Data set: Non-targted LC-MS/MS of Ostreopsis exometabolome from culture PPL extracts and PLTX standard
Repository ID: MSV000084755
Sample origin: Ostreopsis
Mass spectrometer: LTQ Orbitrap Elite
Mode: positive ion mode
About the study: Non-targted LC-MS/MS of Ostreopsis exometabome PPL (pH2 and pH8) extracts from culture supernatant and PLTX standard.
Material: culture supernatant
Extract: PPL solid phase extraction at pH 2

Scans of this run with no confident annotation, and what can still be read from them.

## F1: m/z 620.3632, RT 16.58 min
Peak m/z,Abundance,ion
59.049,0.086,C3H7O+
69.070,0.192,C5H9+
87.044,0.041,C4H7O2+
89.060,0.028,
97.064,0.234,C6H9O+
117.054,1.000,C5H9O3+
118.058,0.046,
121.064,0.039,
129.091,0.567,C7H13O2+
130.094,0.033,
133.087,0.022,
147.044,0.142,C9H7O2+
147.081,0.023,
161.081,0.041,C7H13O4+
199.111,0.026,
217.122,0.277,C14H17O2+
218.126,0.029,
261.148,0.103,C16H21O3+
293.175,0.078,C17H25O4+
305.174,0.024,
349.199,0.021,
Annotation: Tentative composition C30H54NO12+. The call may need more than this one scan.

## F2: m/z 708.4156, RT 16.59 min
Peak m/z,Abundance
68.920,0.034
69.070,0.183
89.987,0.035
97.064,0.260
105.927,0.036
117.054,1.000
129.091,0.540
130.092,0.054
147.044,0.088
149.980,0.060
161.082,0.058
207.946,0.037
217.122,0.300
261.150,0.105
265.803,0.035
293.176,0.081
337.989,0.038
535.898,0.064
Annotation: Low-mass fragments fit 161.082 C8H9N4+, 129.091 C7H13O2+, 117.054 C5H9O3+, 97.064 C6H9O+, 69.070 C5H9+.

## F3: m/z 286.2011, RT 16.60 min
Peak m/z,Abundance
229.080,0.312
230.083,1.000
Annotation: Tentative composition C15H28NO4+. Another ion of the same compound would help confirm this. Some main peaks are unassigned, so the spectrum may be mixed.

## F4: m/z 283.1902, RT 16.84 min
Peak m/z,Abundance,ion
57.070,0.094,C4H9+
83.049,0.096,C5H7O+
107.085,0.045,C8H11+
121.101,0.124,C9H13+
133.101,0.038,
135.080,0.062,C9H11O+
139.112,0.038,
149.096,0.390,C10H13O+
167.107,0.161,C10H15O2+
177.091,0.181,
181.122,0.116,C11H17O2+
191.106,0.039,
195.102,0.813,C11H15O3+
199.133,0.052,C11H19O3+
207.138,0.038,
209.117,0.103,C12H17O3+
227.083,1.000,
227.125,0.037,
228.087,0.053,
237.185,0.332,C15H25O2+
251.164,0.035,
265.179,0.096,C16H25O3+
Annotation: C16H27O4+; most likely C16H26O4 as [M+H]+. No structure assigned.

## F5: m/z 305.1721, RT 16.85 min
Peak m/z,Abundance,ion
175.073,0.047,C9H12NaO2+
217.085,0.021,
219.101,0.031,
231.137,0.029,
233.078,0.304,C11H14NaO4+
233.153,0.029,
245.153,0.050,C16H21O2+
248.101,1.000,C12H17NaO4+•
249.109,0.634,C12H18NaO4+
269.225,0.024,
273.148,0.023,
274.180,0.058,
305.172,0.993,C16H26NaO4+ precursor
Annotation: C16H26NaO4+; most likely C16H26O4 as [M+Na]+. No structure assigned. Another ion of the same compound would help confirm this.

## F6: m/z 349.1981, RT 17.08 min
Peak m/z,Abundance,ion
177.052,0.010,
191.068,0.026,C9H12NaO3+
219.099,0.100,C11H16NaO3+
220.102,0.012,
233.153,0.176,C15H21O2+
234.122,0.354,
235.126,0.047,
349.198,1.000,C18H30NaO5+ precursor
Annotation: Tentative composition C18H30NaO5+. Another ion of the same compound would help confirm this.

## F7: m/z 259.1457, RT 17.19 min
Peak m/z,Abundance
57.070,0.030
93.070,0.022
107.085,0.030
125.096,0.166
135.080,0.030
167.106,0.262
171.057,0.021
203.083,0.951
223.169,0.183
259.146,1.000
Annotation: Formula candidates: C13H24O3P+ (84% of fragment height); C14H24ClO2+ (96% of fragment height). Losses from the precursor: HCl to 223.169, C4H8 to 203.083. Low-mass fragments fit 167.106 C10H15O2+, 125.096 C8H13O+.

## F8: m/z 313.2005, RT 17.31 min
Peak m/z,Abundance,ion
83.049,0.065,C5H7O+
119.085,0.126,C9H11+
121.101,0.087,C9H13+
123.044,0.550,C7H7O2+
135.117,0.096,C10H15+
137.096,0.348,C9H13O+
147.080,0.098,C10H11O+
175.112,0.130,
175.148,0.082,C13H19+
179.107,0.160,C11H15O2+
183.116,0.064,C14H15+
190.135,0.123,C13H18O+•
203.143,0.098,C14H19O+
207.101,0.943,
211.111,0.168,C15H15O+
215.107,0.096,C14H15O2+
229.122,0.138,C15H17O2+
235.169,0.142,C15H23O2+
239.106,0.111,
239.128,0.113,C13H19O4+
263.164,1.000,C16H23O3+
295.192,0.209,
Annotation: C17H29O5+; most likely C17H28O5 as [M+H]+. No structure assigned.

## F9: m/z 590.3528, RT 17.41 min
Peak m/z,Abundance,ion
59.049,0.091,C3H7O+
69.070,0.028,
83.085,0.314,C6H11+
87.044,0.034,
111.080,0.190,C7H11O+
117.054,1.000,C5H9O3+
121.064,0.097,C8H9O+
133.086,0.025,
139.112,0.025,
143.106,0.512,C8H15O2+
147.044,0.388,C9H7O2+
147.080,0.028,
149.059,0.061,C9H9O2+
161.081,0.056,C7H13O4+
191.070,0.062,C11H11O3+
231.137,0.282,C15H19O2+
235.096,0.048,C13H15O4+
275.164,0.104,C17H23O3+
307.190,0.051,C18H27O4+
319.192,0.025,
363.217,0.028,
541.300,0.032,
Annotation: Tentative composition C29H52NO11+.

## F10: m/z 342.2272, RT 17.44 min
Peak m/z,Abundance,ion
139.075,0.080,C8H11O2+
153.055,0.105,C8H9O3+
163.111,0.026,
181.049,0.082,C9H9O4+
191.106,0.042,
209.117,1.000,C12H17O3+
223.132,0.051,C13H19O3+
237.112,0.993,
255.122,0.127,C13H19O5+
286.144,0.029,
Annotation: C18H32NO5+; most likely C18H28O5 as [M+NH4]+. No structure assigned.

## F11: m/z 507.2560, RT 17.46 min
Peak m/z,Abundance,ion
111.005,0.330,C3H4NaO3+
111.041,0.270,C4H8NaO2+
127.036,0.126,C4H8NaO3+
139.036,0.232,C5H8NaO3+
155.031,0.879,C5H8NaO4+
171.062,0.136,C6H12NaO4+
183.063,0.120,C7H12NaO4+
199.057,1.000,C7H12NaO5+
199.093,0.150,C8H16NaO4+
216.060,0.645,
227.089,0.556,C9H16NaO5+
229.069,0.182,C8H14NaO6+
243.084,0.429,C9H16NaO6+
246.071,0.184,
271.114,0.155,C11H20NaO6+
337.163,0.276,
365.156,0.730,C17H26NaO7+
366.159,0.136,
Annotation: Tentative composition C25H40NaO9+.

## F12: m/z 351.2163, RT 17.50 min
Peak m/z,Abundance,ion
189.091,0.047,C12H13O2+
203.106,0.067,C13H15O2+
221.117,0.159,C13H17O3+
231.101,0.726,
232.105,0.081,
259.169,0.043,C17H23O2+
263.127,1.000,C15H19O4+
264.131,0.116,
277.179,0.046,C17H25O3+
319.190,0.150,C19H27O4+
320.193,0.023,
Annotation: C20H31O5+; most likely C20H30O5 as [M+H]+. No structure assigned.

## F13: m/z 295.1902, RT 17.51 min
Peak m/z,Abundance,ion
57.070,0.111,C4H9+
85.028,0.596,C4H5O2+
101.023,0.108,C4H5O3+
133.101,0.435,C10H13+
147.117,0.270,C11H15+
161.096,0.212,C11H13O+
175.112,0.383,C12H15O+
177.127,0.243,C12H17O+
179.106,0.386,C11H15O2+
193.122,1.000,C12H17O2+
199.148,0.189,C15H19+
203.106,0.422,
207.101,0.522,C12H15O3+
207.138,0.117,C13H19O2+
209.117,0.512,C12H17O3+
217.122,0.115,C14H17O2+
221.117,0.528,C13H17O3+
239.127,0.139,C13H19O4+
249.185,0.183,
259.169,0.111,C17H23O2+
263.164,0.323,C16H23O3+
277.180,0.260,C17H25O3+
Annotation: The ion is C17H27O4+. This scan alone may not settle the call.

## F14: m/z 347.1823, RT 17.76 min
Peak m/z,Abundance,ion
248.101,0.007,
290.112,0.007,
291.120,0.113,C14H20NaO5+
292.124,0.016,
347.182,1.000,C18H28NaO5+ precursor
Annotation: Tentative composition C18H28NaO5+.

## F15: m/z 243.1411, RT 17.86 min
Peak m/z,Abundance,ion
57.070,0.040,
83.085,0.029,
95.085,0.030,
109.101,0.050,C8H13+
111.080,0.190,C7H11O+
139.075,0.101,C8H11O2+
149.132,0.049,C11H17+
151.148,0.032,
167.143,0.029,
183.116,0.027,
187.078,1.000,C9H15O2S+
195.137,0.046,C12H19O2+
201.127,0.028,
207.138,0.240,C13H19O2+
215.143,0.030,
225.126,0.023,
243.138,0.235,C13H23O2S+ precursor
Annotation: C13H23O2S+; most likely C13H22O2S as [M+H]+. No structure assigned.
